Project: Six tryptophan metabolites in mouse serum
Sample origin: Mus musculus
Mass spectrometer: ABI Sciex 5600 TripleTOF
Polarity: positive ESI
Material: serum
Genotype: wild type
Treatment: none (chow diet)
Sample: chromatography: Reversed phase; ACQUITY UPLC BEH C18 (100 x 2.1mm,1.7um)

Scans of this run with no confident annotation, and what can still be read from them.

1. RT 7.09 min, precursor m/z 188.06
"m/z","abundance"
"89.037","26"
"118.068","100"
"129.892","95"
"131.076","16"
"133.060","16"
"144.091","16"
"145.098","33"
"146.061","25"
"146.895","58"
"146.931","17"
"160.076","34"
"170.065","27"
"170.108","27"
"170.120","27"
Reads as inorganic or metal-containing ion. This scan alone may not settle the call. (p = 0.78)

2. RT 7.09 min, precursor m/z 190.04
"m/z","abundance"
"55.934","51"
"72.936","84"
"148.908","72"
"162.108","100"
Reads as inorganic or metal-containing ion. This scan alone may not settle the call. (p = 0.78)

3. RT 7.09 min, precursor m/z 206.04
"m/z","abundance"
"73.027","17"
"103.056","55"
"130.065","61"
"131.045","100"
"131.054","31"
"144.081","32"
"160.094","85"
Reads as inorganic or metal-containing ion. This scan alone may not settle the call. (p = 0.78)

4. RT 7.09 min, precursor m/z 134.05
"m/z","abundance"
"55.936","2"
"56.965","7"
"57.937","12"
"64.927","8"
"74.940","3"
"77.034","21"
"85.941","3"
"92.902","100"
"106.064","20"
Reads as inorganic or metal-containing ion. This scan alone may not settle the call. (p = 0.78)

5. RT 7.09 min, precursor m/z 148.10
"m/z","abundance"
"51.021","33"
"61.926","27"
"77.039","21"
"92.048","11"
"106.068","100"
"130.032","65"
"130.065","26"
Reads as inorganic or metal-containing ion. This scan alone may not settle the call. (p = 0.78)

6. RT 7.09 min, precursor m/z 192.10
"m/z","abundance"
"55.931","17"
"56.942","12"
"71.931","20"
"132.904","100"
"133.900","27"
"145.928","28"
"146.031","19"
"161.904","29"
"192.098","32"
Reads as inorganic or metal-containing ion. (p = 0.80)

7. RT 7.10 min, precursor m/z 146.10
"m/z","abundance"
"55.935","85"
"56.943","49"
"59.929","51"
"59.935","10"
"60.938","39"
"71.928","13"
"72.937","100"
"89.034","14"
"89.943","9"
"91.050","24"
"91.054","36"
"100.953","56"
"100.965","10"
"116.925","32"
Reads as inorganic or metal-containing ion. (p = 0.80) The spectrum may be mixed.

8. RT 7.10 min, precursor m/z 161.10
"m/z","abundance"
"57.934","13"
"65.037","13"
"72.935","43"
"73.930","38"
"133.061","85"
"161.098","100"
Reads as inorganic or metal-containing ion. This scan alone may not settle the call. (p = 0.78)

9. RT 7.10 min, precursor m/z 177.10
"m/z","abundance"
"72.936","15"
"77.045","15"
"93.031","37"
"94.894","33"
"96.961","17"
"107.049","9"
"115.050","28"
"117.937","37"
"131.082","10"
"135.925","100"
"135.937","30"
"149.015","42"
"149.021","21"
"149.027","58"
Fragments with one fitting formula: 131.082 C5H11N2O2+, 115.050 C4H7N2O2+.

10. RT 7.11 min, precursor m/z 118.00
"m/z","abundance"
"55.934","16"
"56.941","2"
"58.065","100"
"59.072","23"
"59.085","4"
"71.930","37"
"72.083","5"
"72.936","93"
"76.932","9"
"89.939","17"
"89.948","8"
Reads as inorganic or metal-containing ion. (p = 0.80)

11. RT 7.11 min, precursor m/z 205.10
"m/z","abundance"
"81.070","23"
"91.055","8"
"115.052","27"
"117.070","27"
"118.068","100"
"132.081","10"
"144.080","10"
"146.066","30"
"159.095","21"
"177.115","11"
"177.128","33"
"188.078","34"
Reads as inorganic or metal-containing ion. This scan alone may not settle the call. (p = 0.78)

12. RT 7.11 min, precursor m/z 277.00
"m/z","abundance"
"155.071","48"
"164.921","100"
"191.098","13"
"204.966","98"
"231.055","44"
Reads as inorganic or metal-containing ion. This scan alone may not settle the call. (p = 0.78)

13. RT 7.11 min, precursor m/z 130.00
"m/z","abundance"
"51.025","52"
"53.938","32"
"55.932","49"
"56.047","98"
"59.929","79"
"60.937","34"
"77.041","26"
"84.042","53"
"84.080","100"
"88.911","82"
Reads as inorganic or metal-containing ion. This scan alone may not settle the call. (p = 0.78)

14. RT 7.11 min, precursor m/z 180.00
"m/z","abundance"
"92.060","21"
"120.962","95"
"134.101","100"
Reads as inorganic or metal-containing ion. This scan alone may not settle the call. (p = 0.78)

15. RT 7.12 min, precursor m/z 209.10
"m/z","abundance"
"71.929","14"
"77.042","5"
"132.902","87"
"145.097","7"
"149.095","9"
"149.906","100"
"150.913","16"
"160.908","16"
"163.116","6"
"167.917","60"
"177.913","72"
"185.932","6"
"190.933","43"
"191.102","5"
Reads as inorganic or metal-containing ion. (p = 0.80) The spectrum may be mixed.

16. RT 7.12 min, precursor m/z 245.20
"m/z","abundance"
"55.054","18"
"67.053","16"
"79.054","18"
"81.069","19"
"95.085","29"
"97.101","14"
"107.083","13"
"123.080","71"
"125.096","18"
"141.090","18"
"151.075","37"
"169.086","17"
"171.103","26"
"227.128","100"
Reads as inorganic or metal-containing ion. This scan alone may not settle the call. (p = 0.78)

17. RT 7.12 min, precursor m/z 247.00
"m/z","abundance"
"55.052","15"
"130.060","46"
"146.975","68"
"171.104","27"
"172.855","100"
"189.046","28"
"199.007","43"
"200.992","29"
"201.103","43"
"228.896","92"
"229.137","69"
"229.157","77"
Reads as inorganic or metal-containing ion. This scan alone may not settle the call. (p = 0.78)

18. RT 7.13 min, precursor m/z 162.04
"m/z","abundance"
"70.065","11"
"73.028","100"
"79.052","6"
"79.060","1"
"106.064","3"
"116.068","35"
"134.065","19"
Fragments with one fitting formula: 73.028 C3H5O2+.

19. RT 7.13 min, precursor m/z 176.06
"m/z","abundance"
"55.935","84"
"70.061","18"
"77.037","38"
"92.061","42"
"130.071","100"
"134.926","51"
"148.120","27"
Reads as inorganic or metal-containing ion. This scan alone may not settle the call. (p = 0.78)

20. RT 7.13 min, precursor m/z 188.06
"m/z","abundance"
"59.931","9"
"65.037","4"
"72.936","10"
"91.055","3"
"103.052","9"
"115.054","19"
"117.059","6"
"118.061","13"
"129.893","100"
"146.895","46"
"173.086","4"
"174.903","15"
Reads as inorganic or metal-containing ion. (p = 0.80)

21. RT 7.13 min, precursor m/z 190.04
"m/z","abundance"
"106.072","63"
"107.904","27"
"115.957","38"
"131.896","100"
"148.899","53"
Reads as inorganic or metal-containing ion. This scan alone may not settle the call. (p = 0.78)

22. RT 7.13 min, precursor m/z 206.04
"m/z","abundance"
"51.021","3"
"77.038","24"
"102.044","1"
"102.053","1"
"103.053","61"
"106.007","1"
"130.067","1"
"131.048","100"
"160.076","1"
Reads as inorganic or metal-containing ion. This scan alone may not settle the call. (p = 0.78)

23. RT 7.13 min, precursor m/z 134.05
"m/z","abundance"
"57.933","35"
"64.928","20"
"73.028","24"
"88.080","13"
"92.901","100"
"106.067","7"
Reads as inorganic or metal-containing ion. This scan alone may not settle the call. (p = 0.78)

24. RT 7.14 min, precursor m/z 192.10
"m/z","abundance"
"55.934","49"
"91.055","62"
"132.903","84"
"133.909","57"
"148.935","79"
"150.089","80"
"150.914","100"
Reads as inorganic or metal-containing ion. This scan alone may not settle the call. (p = 0.78)

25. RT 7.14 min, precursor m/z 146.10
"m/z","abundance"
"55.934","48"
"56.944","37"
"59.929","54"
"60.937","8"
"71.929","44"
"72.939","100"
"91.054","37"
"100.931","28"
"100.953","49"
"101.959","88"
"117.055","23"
Reads as inorganic or metal-containing ion. (p = 0.80)

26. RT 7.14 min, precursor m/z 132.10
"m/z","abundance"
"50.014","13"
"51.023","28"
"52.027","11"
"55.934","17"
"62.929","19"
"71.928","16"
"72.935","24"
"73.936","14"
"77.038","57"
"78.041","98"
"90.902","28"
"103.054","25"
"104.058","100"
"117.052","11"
Unknown. The spectrum may be mixed.

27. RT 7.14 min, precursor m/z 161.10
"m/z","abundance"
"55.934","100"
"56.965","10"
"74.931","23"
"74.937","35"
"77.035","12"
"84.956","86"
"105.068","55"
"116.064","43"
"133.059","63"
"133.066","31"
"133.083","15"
Reads as inorganic or metal-containing ion. This scan alone may not settle the call. (p = 0.78)

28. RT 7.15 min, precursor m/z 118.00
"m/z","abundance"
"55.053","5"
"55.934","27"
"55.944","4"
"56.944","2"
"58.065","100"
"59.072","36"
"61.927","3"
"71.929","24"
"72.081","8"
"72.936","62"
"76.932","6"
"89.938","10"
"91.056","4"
Reads as inorganic or metal-containing ion. (p = 0.80)

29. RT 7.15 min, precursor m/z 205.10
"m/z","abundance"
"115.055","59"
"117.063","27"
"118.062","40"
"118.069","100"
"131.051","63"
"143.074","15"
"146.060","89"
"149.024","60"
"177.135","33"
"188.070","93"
Reads as inorganic or metal-containing ion. This scan alone may not settle the call. (p = 0.78)
